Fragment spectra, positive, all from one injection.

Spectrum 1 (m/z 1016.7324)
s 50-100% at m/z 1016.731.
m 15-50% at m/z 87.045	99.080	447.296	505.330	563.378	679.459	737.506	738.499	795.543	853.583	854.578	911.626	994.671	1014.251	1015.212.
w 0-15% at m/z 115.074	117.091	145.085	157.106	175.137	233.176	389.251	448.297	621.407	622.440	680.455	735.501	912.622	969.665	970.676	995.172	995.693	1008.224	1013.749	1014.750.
By mass alone: 117.091 C6H13O2+, 99.080 C6H11O+, 87.045 C4H7O2+. Retention 10.2 min.

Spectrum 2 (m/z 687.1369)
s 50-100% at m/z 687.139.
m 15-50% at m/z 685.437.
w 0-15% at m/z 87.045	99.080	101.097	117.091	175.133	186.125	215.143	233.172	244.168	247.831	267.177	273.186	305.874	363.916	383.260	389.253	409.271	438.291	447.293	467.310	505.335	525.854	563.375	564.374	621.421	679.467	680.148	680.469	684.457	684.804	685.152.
By mass alone: 117.091 C6H13O2+, 99.080 C6H11O+. Retention 10.2 min.

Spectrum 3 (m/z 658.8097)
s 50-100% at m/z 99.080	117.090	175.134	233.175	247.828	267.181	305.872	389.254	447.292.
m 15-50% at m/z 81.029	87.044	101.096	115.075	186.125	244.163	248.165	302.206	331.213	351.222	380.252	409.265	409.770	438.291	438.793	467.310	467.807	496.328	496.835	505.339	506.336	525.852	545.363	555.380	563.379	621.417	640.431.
By mass alone: 101.096 C6H13O+, 87.044 C4H7O2+. Retention 10.0 min.

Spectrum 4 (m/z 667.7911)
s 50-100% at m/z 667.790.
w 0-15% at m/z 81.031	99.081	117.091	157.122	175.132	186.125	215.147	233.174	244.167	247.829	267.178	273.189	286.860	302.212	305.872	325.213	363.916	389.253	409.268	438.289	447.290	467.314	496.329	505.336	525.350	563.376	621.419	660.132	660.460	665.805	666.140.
Reads as inorganic or metal-containing ion. A better scan would help confirm this. Retention 10.0 min.

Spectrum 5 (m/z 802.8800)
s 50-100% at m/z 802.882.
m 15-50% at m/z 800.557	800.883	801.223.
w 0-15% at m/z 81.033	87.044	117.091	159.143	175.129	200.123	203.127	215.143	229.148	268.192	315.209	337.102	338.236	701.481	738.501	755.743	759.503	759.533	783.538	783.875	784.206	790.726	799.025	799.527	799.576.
By mass alone: 117.091 C6H13O2+, 87.044 C4H7O2+. Retention 10.0 min.

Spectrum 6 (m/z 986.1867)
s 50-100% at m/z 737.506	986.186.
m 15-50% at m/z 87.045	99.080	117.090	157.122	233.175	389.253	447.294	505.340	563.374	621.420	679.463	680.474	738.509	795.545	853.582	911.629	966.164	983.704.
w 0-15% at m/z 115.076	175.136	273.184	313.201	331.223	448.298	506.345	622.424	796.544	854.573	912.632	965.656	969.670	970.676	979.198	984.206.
By mass alone: 157.122 C9H17O2+, 115.076 C6H11O2+, 99.080 C6H11O+, 87.045 C4H7O2+. Retention 10.1 min.

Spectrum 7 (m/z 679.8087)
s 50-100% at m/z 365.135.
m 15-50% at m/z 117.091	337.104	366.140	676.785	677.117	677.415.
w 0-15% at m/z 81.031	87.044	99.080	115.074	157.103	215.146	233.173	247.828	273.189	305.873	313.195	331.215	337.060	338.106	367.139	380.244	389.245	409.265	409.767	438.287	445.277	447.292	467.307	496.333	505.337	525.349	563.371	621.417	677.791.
By mass alone: 117.091 C6H13O2+, 87.044 C4H7O2+. Retention 10.2 min.

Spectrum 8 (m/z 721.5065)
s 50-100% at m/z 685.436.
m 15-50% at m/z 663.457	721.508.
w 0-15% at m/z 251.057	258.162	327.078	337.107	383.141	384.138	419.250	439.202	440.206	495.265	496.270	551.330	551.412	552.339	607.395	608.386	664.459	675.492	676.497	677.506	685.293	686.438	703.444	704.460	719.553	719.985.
Best ion formula, uncertain: C44H70N2O4P+. This ion alone may not settle the call. Much of the strong signal is not assigned to this ion. Retention 10.3 min.

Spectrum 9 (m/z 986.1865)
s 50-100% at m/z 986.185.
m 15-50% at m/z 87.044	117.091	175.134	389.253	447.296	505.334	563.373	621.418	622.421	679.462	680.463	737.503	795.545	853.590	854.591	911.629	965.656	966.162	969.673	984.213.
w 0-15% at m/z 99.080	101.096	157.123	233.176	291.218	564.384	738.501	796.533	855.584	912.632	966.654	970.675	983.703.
By mass alone: 101.096 C6H13O+, 99.080 C6H11O+, 87.044 C4H7O2+. Retention 10.0 min.

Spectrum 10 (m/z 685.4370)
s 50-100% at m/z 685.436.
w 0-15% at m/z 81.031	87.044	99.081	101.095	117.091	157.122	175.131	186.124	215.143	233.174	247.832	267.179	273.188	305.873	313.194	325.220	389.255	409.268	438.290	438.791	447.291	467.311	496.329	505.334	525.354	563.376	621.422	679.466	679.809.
Best ion formula, uncertain: C42H63NaO4P+. This ion alone may not settle the call. Retention 10.3 min.

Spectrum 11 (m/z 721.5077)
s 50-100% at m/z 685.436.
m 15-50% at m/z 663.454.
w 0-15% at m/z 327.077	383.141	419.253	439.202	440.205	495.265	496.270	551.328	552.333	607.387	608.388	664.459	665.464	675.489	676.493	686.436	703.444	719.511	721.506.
Best ion formula, uncertain: C44H70N2O4P+. This ion alone may not settle the call. Much of the strong signal is not assigned to this ion. Retention 10.3 min.

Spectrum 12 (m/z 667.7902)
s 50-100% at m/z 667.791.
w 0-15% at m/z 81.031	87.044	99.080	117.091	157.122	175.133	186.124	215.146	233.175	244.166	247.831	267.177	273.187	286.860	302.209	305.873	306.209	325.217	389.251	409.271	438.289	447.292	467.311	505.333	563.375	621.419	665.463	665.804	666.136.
Reads as inorganic or metal-containing ion. A better scan would help confirm this. Retention 10.0 min.

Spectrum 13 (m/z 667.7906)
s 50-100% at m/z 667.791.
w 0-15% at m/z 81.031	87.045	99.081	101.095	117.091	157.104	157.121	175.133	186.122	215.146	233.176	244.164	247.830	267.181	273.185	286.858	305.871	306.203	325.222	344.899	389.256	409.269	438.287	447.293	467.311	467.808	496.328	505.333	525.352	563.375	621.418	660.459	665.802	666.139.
Reads as inorganic or metal-containing ion. A better scan would help confirm this. Retention 10.0 min.

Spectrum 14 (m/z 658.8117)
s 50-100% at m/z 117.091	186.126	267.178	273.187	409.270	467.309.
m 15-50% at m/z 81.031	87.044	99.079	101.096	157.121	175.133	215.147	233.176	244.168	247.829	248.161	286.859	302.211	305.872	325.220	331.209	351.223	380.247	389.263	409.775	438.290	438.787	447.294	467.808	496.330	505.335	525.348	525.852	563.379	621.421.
By mass alone: 117.091 C6H13O2+, 101.096 C6H13O+, 87.044 C4H7O2+. Retention 10.0 min.

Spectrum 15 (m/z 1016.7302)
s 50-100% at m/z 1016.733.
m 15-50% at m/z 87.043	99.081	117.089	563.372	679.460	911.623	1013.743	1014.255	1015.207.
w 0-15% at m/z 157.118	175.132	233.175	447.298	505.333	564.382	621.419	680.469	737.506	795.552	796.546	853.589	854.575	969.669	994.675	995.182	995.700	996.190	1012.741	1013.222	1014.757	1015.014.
By mass alone: 99.081 C6H11O+, 87.043 C4H7O2+. Retention 10.2 min.

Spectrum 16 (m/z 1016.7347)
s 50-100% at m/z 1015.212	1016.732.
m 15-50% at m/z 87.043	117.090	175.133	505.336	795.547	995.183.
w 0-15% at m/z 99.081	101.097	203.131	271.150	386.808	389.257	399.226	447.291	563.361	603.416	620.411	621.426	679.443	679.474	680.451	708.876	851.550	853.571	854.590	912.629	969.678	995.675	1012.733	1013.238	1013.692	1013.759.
By mass alone: 99.081 C6H11O+, 87.043 C4H7O2+. Retention 10.2 min.

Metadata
Species: Homo sapiens
Instrument: maXis
Sample: material: feces
Dataset: Danone fermentation study
MassIVE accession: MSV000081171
